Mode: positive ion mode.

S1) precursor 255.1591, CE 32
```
69.0697 : 30% = C5H9+
95.0854 : 54% = C7H11+
97.0647 : 80% = C6H9O+
99.0439 : 67% = C5H7O2+
101.0593 : 31% = C5H9O2+
107.0854 : 30% = C8H11+
109.0647 : 24% = C7H9O+
109.1009 : 62% = C8H13+
111.0438 : 100% = C6H7O2+
113.0596 : 21% = C6H9O2+
119.0854 : 24% = C9H11+
121.1009 : 50%
123.0801 : 78%
137.0957 : 50% = C9H13O+
139.0749 : 25% = C8H11O2+
139.1114 : 30% = C9H15O+
149.0955 : 23% = C10H13O+
167.1064 : 46% = C10H15O2+ (loss of C4H8O2)
177.0904 : 27% = C11H13O2+ (loss of C3H10O2)
179.1062 : 32% = C11H15O2+ (loss of C3H8O2)
191.1063 : 34% = C12H15O2+ (loss of C2H8O2)
191.1792 : 29%
209.1173 : 25% = C12H17O3+ (loss of C2H6O)
219.1014 : 36%
219.1371 : 22% = C14H19O2+ (loss of 2 H2O)
219.1740 : 22%
237.1124 : 31%
237.1848 : 61%
```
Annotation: Likely formula C14H22O4 ([M+H]+, ion C14H23O4+). Confidence 0.77. The spectrum may be mixed. RT 13.6 min.

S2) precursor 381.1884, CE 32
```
55.0545 : 3% = C4H7+
69.0699 : 4% = C5H9+
83.0854 : 4% = C6H11+
95.0853 : 8% = C7H11+
97.0647 : 9% = C6H9O+
99.0440 : 5% = C5H7O2+
101.0594 : 4% = C5H9O2+
109.0648 : 7% = C7H9O+
109.1013 : 9% = C8H13+
111.0805 : 5% = C7H11O+
113.0597 : 4% = C6H9O2+
119.0854 : 4% = C9H11+
121.1011 : 4%
123.0417 : 6% = C5H8NaO2+
123.0802 : 16%
123.1166 : 5%
135.0811 : 4% = C9H11O+
137.0581 : 4% = C6H10NaO2+
179.1052 : 4%
195.1013 : 5% = C11H15O3+
209.0784 : 8% = C9H14NaO4+
211.2246 : 4%
237.1093 : 4% = C11H18NaO4+
251.1262 : 4%
267.1212 : 6%
300.9901 : 9%
323.1479 : 4%
381.1884 : 100% = precursor
```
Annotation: Likely formula C18H30O7 ([M+Na]+, ion C18H30NaO7+). Confidence 0.80. The spectrum may be mixed. RT 13.7 min.

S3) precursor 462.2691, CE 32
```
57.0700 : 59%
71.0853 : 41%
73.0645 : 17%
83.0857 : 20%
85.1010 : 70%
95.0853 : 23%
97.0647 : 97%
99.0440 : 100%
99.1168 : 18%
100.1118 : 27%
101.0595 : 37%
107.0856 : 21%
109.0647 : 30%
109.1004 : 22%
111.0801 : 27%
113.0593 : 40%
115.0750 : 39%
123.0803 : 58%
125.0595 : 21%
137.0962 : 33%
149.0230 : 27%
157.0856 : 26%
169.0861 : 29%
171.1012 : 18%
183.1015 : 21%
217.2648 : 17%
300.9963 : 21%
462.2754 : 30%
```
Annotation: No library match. Tentative formulas, best first: C22H40NO9+ (score 0.53, explains 96%). If C22H40NO9+: peaks explained: 183.1015 C10H15O3+, 171.1012 C9H15O3+, 169.0861 C9H13O3+, 157.0856 C8H13O3+, 149.0230 C8H5O3+, 137.0962 C9H13O+, 125.0595 C7H9O2+, 115.0750 C6H11O2+, 113.0593 C6H9O2+, 111.0801 C7H11O+, 109.1004 C8H13+, 109.0647 C7H9O+, 107.0856 C8H11+, 101.0595 C5H9O2+, 99.1168 C7H15+, 99.0440 C5H7O2+, 97.0647 C6H9O+, 95.0853 C7H11+, 85.1010 C6H13+, 83.0857 C6H11+, 73.0645 C4H9O+, 71.0853 C5H11+, 57.0700 C4H9+. RT 13.7 min.

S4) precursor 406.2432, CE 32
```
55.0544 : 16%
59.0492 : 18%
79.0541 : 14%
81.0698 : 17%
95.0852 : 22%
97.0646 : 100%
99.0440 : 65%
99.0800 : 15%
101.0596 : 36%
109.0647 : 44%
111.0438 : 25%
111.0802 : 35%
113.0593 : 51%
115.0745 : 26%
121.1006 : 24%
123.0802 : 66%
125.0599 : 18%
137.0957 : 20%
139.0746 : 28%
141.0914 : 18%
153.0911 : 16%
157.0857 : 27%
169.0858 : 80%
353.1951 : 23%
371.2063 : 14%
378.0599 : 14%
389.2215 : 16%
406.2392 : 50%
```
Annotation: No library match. Tentative formulas, best first: C19H36NO8+ (score 0.71, explains 100%). If C19H36NO8+: assigned ions: 371.2063 C19H31O7+, 353.1951 C19H29O6+, 169.0858 C9H13O3+, 157.0857 C8H13O3+, 153.0911 C9H13O2+, 141.0914 C8H13O2+, 139.0746 C8H11O2+, 137.0957 C9H13O+, 125.0599 C7H9O2+, 115.0745 C6H11O2+, 113.0593 C6H9O2+, 111.0802 C7H11O+, 111.0438 C6H7O2+, 109.0647 C7H9O+, 101.0596 C5H9O2+, 99.0800 C6H11O+, 99.0440 C5H7O2+, 97.0646 C6H9O+, 95.0852 C7H11+, 81.0698 C6H9+, 79.0541 C6H7+, 59.0492 C3H7O+, 55.0544 C4H7+. Losses from the precursor: H2O + NH3 to 371.2063. RT 13.7 min.

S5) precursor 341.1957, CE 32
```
81.0698 : 29% = C6H9+
93.0697 : 26% = C7H9+
95.0853 : 57% = C7H11+
97.0648 : 100% = C6H9O+
99.0438 : 42% = C5H7O2+
101.0593 : 26% = C5H9O2+
109.0646 : 39% = C7H9O+
109.1008 : 46% = C8H13+
111.0436 : 25% = C6H7O2+
111.0799 : 29% = C7H11O+
113.0596 : 36% = C6H9O2+
115.0752 : 41% = C6H11O2+
121.1006 : 34%
123.0413 : 34%
123.0803 : 86%
125.0595 : 30% = C7H9O2+
137.0571 : 30%
137.0958 : 47% = C9H13O+
139.0745 : 25% = C8H11O2+
169.0853 : 40% = C9H13O3+
179.1060 : 24% = C11H15O2+
209.0776 : 46%
211.0929 : 23%
213.1518 : 44%
300.9870 : 31%
323.1845 : 25% = C18H27O5+ (loss of H2O)
323.2233 : 23%
341.1963 : 90% = precursor
```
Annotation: Ion formula probably C18H29O6+. A better scan would help confirm this. Confidence 0.78. The spectrum may be mixed. RT 13.7 min.

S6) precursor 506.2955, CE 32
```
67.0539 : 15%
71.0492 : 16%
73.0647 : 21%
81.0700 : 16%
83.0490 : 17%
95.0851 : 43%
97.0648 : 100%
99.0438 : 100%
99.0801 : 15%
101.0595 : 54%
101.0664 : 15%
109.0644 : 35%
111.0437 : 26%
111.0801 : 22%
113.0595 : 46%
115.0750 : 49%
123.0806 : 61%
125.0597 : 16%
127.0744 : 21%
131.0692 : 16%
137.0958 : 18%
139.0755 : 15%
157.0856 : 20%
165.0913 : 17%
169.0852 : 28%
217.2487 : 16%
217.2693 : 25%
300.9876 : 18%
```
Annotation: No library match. Tentative formulas, best first: C24H44NO10+ (score 0.53, explains 92%). If C24H44NO10+: fragments: 169.0852 C9H13O3+, 165.0913 C10H13O2+, 157.0856 C8H13O3+, 139.0755 C8H11O2+, 137.0958 C9H13O+, 131.0692 C6H11O3+, 127.0744 C7H11O2+, 125.0597 C7H9O2+, 115.0750 C6H11O2+, 113.0595 C6H9O2+, 111.0801 C7H11O+, 111.0437 C6H7O2+, 109.0644 C7H9O+, 101.0595 C5H9O2+, 99.0801 C6H11O+, 99.0438 C5H7O2+, 97.0648 C6H9O+, 95.0851 C7H11+, 83.0490 C5H7O+, 81.0700 C6H9+, 73.0647 C4H9O+, 71.0492 C4H7O+, 67.0539 C5H7+. RT 13.7 min.

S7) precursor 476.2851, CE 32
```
55.0542 : 22% = C4H7+
59.0493 : 22% = C3H7O+
67.0542 : 24% = C5H7+
69.0698 : 19% = C5H9+
71.0490 : 22% = C4H7O+
73.0648 : 16% = C4H9O+
81.0699 : 18% = C6H9+
89.0596 : 17% = C4H9O2+
95.0490 : 14% = C6H7O+
95.0855 : 34% = C7H11+
97.0647 : 100% = C6H9O+
99.0440 : 96% = C5H7O2+
101.0596 : 46% = C5H9O2+
109.0644 : 21% = C7H9O+
109.1010 : 23% = C8H13+
111.0803 : 36% = C7H11O+
113.0597 : 51% = C6H9O2+
115.0752 : 36% = C6H11O2+
123.0803 : 61%
137.0956 : 25% = C9H13O+
139.0753 : 18% = C8H11O2+
153.0912 : 20% = C9H13O2+
157.0856 : 30% = C8H13O3+
169.0867 : 27% = C9H13O3+
171.1006 : 16% = C9H15O3+
246.2870 : 15%
300.9959 : 17%
459.2654 : 18%
```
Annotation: Ion formula probably C23H42NO9+. Confidence 0.55. RT 13.8 min.

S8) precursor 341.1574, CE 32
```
67.0542 : 10% = C5H7+
69.0697 : 12% = C5H9+
81.0697 : 8% = C6H9+
95.0851 : 19% = C7H11+
97.0648 : 33% = C6H9O+
99.0436 : 11% = C5H7O2+
101.0593 : 10% = C5H9O2+
107.0854 : 10% = C8H11+
109.0645 : 15% = C7H9O+
109.1011 : 18% = C8H13+
111.0438 : 11% = C6H7O2+
111.0803 : 8% = C7H11O+
113.0594 : 11% = C6H9O2+
115.0747 : 11% = C6H11O2+
121.1012 : 9%
123.0414 : 12% = C5H8NaO2+
123.0803 : 30%
133.1012 : 7% = C10H13+
137.0572 : 14% = C6H10NaO2+
137.0957 : 12% = C9H13O+
139.0748 : 8% = C8H11O2+
169.0856 : 11% = C9H13O3+
183.0623 : 11% = C7H12NaO4+
209.0779 : 16% = C9H14NaO4+
211.0932 : 7% = C9H16NaO4+
301.0093 : 7%
323.1841 : 8%
341.1538 : 100% = precursor
```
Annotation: Likely formula C15H26O7 ([M+Na]+, ion C15H26NaO7+). A better scan would help confirm this. Confidence 0.72. The spectrum may be mixed. RT 13.8 min.

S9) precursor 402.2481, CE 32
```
57.0337 : 19% = C3H5O+
69.0700 : 21% = C5H9+
95.0856 : 46% = C7H11+
97.0648 : 100% = C6H9O+
99.0439 : 92% = C5H7O2+
100.1119 : 32%
101.0597 : 34% = C5H9O2+
107.0854 : 24% = C8H11+
109.0648 : 29% = C7H9O+
109.1010 : 33% = C8H13+
111.0442 : 24% = C6H7O2+
111.0805 : 42% = C7H11O+
113.0594 : 56% = C6H9O2+
115.0756 : 23% = C6H11O2+
121.1013 : 25%
123.0801 : 88%
125.0593 : 22% = C7H9O2+
127.0753 : 18% = C7H11O2+
137.0964 : 33% = C9H13O+
139.0754 : 31% = C8H11O2+
141.0908 : 28% = C8H13O2+
157.0860 : 28% = C8H13O3+
169.0862 : 32% = C9H13O3+
301.0003 : 24%
325.2009 : 18% = C18H29O5+ (loss of C2H7NO2)
385.1801 : 25%
385.2272 : 20%
402.2481 : 38% = precursor
```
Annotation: Ion formula probably C20H36NO7+. Confidence 0.80. RT 13.8 min.

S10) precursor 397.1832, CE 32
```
95.0487 : 28% = C6H7O+
95.0853 : 37% = C7H11+
97.0650 : 85% = C6H9O+
99.0436 : 49% = C5H7O2+
101.0596 : 35% = C5H9O2+
107.0852 : 33% = C8H11+
109.0646 : 50% = C7H9O+
109.1012 : 36% = C8H13+
111.0443 : 41% = C6H7O2+
111.0800 : 43% = C7H11O+
113.0593 : 31% = C6H9O2+
115.0752 : 32% = C6H11O2+
121.1010 : 44%
123.0415 : 65% = C5H8NaO2+
123.0798 : 100%
137.0573 : 35% = C6H10NaO2+
137.0963 : 29% = C9H13O+
139.0152 : 39%
169.0862 : 31% = C9H13O3+
179.1062 : 27% = C11H15O2+
180.0544 : 41%
181.0836 : 33% = C8H14NaO3+
193.0835 : 32% = C9H14NaO3+
195.0997 : 41% = C9H16NaO3+
217.2601 : 31%
267.1205 : 43%
269.0776 : 27%
269.1341 : 34% = C12H22NaO5+
```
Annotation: Likely formula C18H30O8 ([M+Na]+, ion C18H30NaO8+). Another ion of the same compound would help confirm this. Confidence 0.90. The spectrum may be mixed. RT 13.8 min.

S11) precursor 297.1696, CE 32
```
67.0542 : 19% = C5H7+
69.0695 : 27% = C5H9+
81.0698 : 39% = C6H9+
83.0854 : 15% = C6H11+
93.0696 : 25% = C7H9+
95.0854 : 42% = C7H11+
97.0645 : 34% = C6H9O+
99.0441 : 19% = C5H7O2+
101.0595 : 14% = C5H9O2+
107.0854 : 25% = C8H11+
109.0647 : 19% = C7H9O+
109.1010 : 45% = C8H13+
111.0437 : 15% = C6H7O2+
111.0802 : 19% = C7H11O+
119.0855 : 15% = C9H11+
121.1005 : 36%
123.0800 : 44%
123.1162 : 25%
135.1168 : 22% = C10H15+
137.0959 : 29% = C9H13O+
139.0752 : 20% = C8H11O2+
139.1115 : 14% = C9H15O+
149.1322 : 15% = C11H17+
169.0858 : 21% = C9H13O3+
243.2107 : 15%
279.1600 : 25% = C16H23O4+ (loss of H2O)
279.2311 : 100%
297.1689 : 50% = precursor
```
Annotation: Ion formula probably C16H25O5+. Confidence 0.81. The spectrum may be mixed. RT 13.9 min.

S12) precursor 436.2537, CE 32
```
55.0542 : 15% = C4H7+
57.0336 : 24% = C3H5O+
59.0492 : 16% = C3H7O+
67.0541 : 17% = C5H7+
69.0698 : 12% = C5H9+
71.0490 : 19% = C4H7O+
73.0647 : 14% = C4H9O+
81.0700 : 10% = C6H9+
85.0648 : 11% = C5H9O+
93.0699 : 11% = C7H9+
95.0854 : 18% = C7H11+
97.0647 : 63% = C6H9O+
99.0439 : 100% = C5H7O2+
99.0806 : 9% = C6H11O+
101.0597 : 19% = C5H9O2+
109.0646 : 13% = C7H9O+
109.1013 : 8% = C8H13+
111.0803 : 20% = C7H11O+
113.0595 : 41% = C6H9O2+
115.0752 : 20% = C6H11O2+
123.0804 : 37%
137.0956 : 9% = C9H13O+
139.0750 : 11% = C8H11O2+
141.0906 : 8% = C8H13O2+
155.1062 : 8% = C9H15O2+
157.0855 : 19% = C8H13O3+
300.9758 : 12%
436.2556 : 37% = precursor
```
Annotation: Likely formula C20H34O9 ([M+NH4]+, ion C20H38NO9+). Confidence 0.83. RT 13.9 min.

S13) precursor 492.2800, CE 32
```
55.0543 : 29% = C4H7+
57.0336 : 17% = C3H5O+
59.0492 : 19% = C3H7O+
67.0542 : 18% = C5H7+
69.0697 : 21% = C5H9+
71.0491 : 18% = C4H7O+
73.0647 : 20% = C4H9O+
83.0488 : 12% = C5H7O+
85.0646 : 22% = C5H9O+
93.0697 : 16% = C7H9+
95.0487 : 23% = C6H7O+
95.0851 : 25% = C7H11+
97.0647 : 93% = C6H9O+
99.0439 : 89% = C5H7O2+
99.0797 : 16% = C6H11O+
101.0595 : 37% = C5H9O2+
107.0853 : 17% = C8H11+
109.0646 : 17% = C7H9O+
109.1009 : 17% = C8H13+
111.0800 : 32% = C7H11O+
113.0595 : 40% = C6H9O2+
115.0748 : 20% = C6H11O2+
123.0799 : 33%
131.0701 : 25% = C6H11O3+
137.0958 : 18% = C9H13O+
139.0747 : 13% = C8H11O2+
157.0856 : 30% = C8H13O3+
492.2826 : 100% = precursor
```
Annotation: Ion formula C23H42NO10+; adduct and structure open. A better scan would help confirm this. Confidence 0.91. RT 14.0 min.

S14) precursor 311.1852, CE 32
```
67.0541 : 21% = C5H7+
69.0698 : 45% = C5H9+
81.0701 : 37% = C6H9+
83.0852 : 26% = C6H11+
93.0695 : 21% = C7H9+
95.0856 : 54% = C7H11+
97.0644 : 51% = C6H9O+
99.0439 : 38% = C5H7O2+
107.0853 : 24% = C8H11+
109.0643 : 21% = C7H9O+
109.1009 : 61% = C8H13+
111.0801 : 27% = C7H11O+
113.0593 : 30% = C6H9O2+
121.1006 : 28%
123.0414 : 30%
123.0801 : 93%
123.1162 : 28%
125.0956 : 19% = C8H13O+
137.0957 : 29% = C9H13O+
153.0901 : 20% = C9H13O2+
181.0827 : 25%
237.1096 : 25%
253.1416 : 19% = C14H21O4+ (loss of C3H6O)
275.2001 : 26%
293.1732 : 25% = C17H25O4+ (loss of H2O)
293.2107 : 45%
300.9902 : 26%
311.1836 : 100% = precursor
```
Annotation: Ion formula probably C17H27O5+. Confidence 0.80. The spectrum may be mixed. RT 14.0 min.

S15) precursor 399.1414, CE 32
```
81.0699 : 16% = C6H9+
95.0856 : 25% = C7H11+
97.0644 : 42% = C6H9O+
99.0437 : 16% = C5H7O2+
101.0597 : 21% = C5H9O2+
107.0852 : 15% = C8H11+
109.1012 : 16% = C8H13+
111.0436 : 16% = C6H7O2+
113.0594 : 13% = C6H9O2+
115.0752 : 16% = C6H11O2+
123.0415 : 33%
123.0804 : 39%
137.0359 : 20% = C6H10KO+
137.0574 : 25%
137.0964 : 16% = C9H13O+
139.0150 : 12% = C5H8KO2+
153.0319 : 14% = C6H10KO2+
157.0865 : 14% = C8H13O3+
180.0549 : 25%
181.0834 : 23%
195.0992 : 17%
209.0789 : 15%
217.2683 : 12%
267.1198 : 23%
269.0794 : 25% = C11H18KO5+
269.1363 : 14% = C14H21O5+
300.9958 : 13%
399.1417 : 100% = precursor
```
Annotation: Ion formula probably C17H28KO8+. Another ion of the same compound would help confirm this. Confidence 0.89. The spectrum may be mixed. RT 14.0 min.

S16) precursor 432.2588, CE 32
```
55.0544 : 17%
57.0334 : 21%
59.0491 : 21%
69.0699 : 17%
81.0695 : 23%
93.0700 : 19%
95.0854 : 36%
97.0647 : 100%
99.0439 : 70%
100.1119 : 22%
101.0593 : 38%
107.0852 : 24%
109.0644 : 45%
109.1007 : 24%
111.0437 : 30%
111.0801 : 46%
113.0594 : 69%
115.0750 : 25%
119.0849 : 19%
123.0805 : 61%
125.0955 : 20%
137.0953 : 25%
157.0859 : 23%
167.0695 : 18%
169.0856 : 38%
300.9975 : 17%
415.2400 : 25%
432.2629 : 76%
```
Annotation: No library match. Tentative formulas, best first: C21H38NO8+ (score 0.61, explains 96%). If C21H38NO8+: fragments: 169.0856 C9H13O3+, 167.0695 C9H11O3+, 157.0859 C8H13O3+, 137.0953 C9H13O+, 125.0955 C8H13O+, 119.0849 C9H11+, 115.0750 C6H11O2+, 113.0594 C6H9O2+, 111.0801 C7H11O+, 111.0437 C6H7O2+, 109.1007 C8H13+, 109.0644 C7H9O+, 107.0852 C8H11+, 101.0593 C5H9O2+, 99.0439 C5H7O2+, 97.0647 C6H9O+, 95.0854 C7H11+, 93.0700 C7H9+, 81.0695 C6H9+, 69.0699 C5H9+, 59.0491 C3H7O+, 57.0334 C3H5O+, 55.0544 C4H7+. RT 14.0 min.

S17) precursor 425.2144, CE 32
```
59.0493 : 5% = C3H7O+
69.0699 : 6% = C5H9+
88.9604 : 5%
93.0692 : 6% = C7H9+
95.0487 : 5% = C6H7O+
95.0853 : 7% = C7H11+
97.0646 : 12% = C6H9O+
99.0434 : 10% = C5H7O2+
109.1006 : 8% = C8H13+
111.0798 : 7% = C7H11O+
113.0593 : 7% = C6H9O2+
121.1020 : 5%
123.0410 : 23% = C5H8NaO2+
123.0800 : 18%
137.0570 : 10% = C6H10NaO2+
137.0958 : 5% = C9H13O+
151.0745 : 8% = C9H11O2+
179.1051 : 9%
181.0835 : 9% = C8H14NaO3+
195.0988 : 5% = C9H16NaO3+
217.2719 : 5%
223.0941 : 6% = C10H16NaO4+
237.1098 : 11% = C11H18NaO4+
241.2937 : 5%
295.1501 : 13% = C14H24NaO5+
351.1772 : 7%
413.0076 : 5%
425.2104 : 100% = precursor
```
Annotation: Likely formula C20H34O8 ([M+Na]+, ion C20H34NaO8+). Confidence 0.74. The spectrum may be mixed. RT 14.1 min.

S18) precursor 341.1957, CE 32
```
57.0700 : 25% = C4H9+
67.0541 : 25% = C5H7+
69.0698 : 31% = C5H9+
81.0696 : 34% = C6H9+
95.0857 : 58% = C7H11+
97.0647 : 91% = C6H9O+
99.0438 : 50% = C5H7O2+
101.0594 : 31% = C5H9O2+
107.0855 : 31% = C8H11+
109.0646 : 50% = C7H9O+
109.1009 : 43% = C8H13+
111.0438 : 33% = C6H7O2+
111.0804 : 41% = C7H11O+
113.0595 : 36% = C6H9O2+
115.0751 : 39% = C6H11O2+
119.0851 : 25% = C9H11+
121.1010 : 36%
123.0409 : 29%
123.0801 : 84%
123.1169 : 24%
125.0596 : 24% = C7H9O2+
137.0576 : 43%
137.0957 : 36% = C9H13O+
139.0746 : 26% = C8H11O2+
169.0854 : 35% = C9H13O3+
209.0780 : 69%
323.1848 : 25% = C18H27O5+ (loss of H2O)
341.1964 : 100% = precursor
```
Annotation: Ion formula probably C18H29O6+. A better scan would help confirm this. Confidence 0.78. The spectrum may be mixed. RT 14.1 min.

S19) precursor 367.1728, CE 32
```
69.0700 : 16% = C5H9+
79.0543 : 10% = C6H7+
81.0697 : 9% = C6H9+
83.0854 : 8% = C6H11+
95.0491 : 8% = C6H7O+
95.0855 : 9% = C7H11+
97.0649 : 17% = C6H9O+
107.0857 : 8% = C8H11+
109.0647 : 16% = C7H9O+
109.1013 : 14% = C8H13+
111.0444 : 7% = C6H7O2+
111.0803 : 9% = C7H11O+
113.0594 : 8% = C6H9O2+
119.0857 : 10% = C9H11+
121.1012 : 18%
123.0417 : 22% = C5H8NaO2+
123.0799 : 39%
137.0576 : 16% = C6H10NaO2+
137.0960 : 9% = C9H13O+
139.1116 : 7% = C9H15O+
153.0905 : 10% = C9H13O2+
193.0826 : 8% = C9H14NaO3+
195.0994 : 10% = C9H16NaO3+
237.1093 : 10% = C11H18NaO4+
300.9742 : 19%
309.1705 : 10% = C17H25O5+ (loss of H3NaO2)
332.3442 : 7%
367.1692 : 100% = precursor
```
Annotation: Likely formula C17H28O7 ([M+Na]+, ion C17H28NaO7+). Another ion of the same compound would help confirm this. Confidence 0.75. The spectrum may be mixed. RT 14.1 min.

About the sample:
Source: Mus musculus
Instrument: Thermo Q Exactive HF hybrid Orbitrap
Sample metadata: medium: standard chow diet; material: liver
Project: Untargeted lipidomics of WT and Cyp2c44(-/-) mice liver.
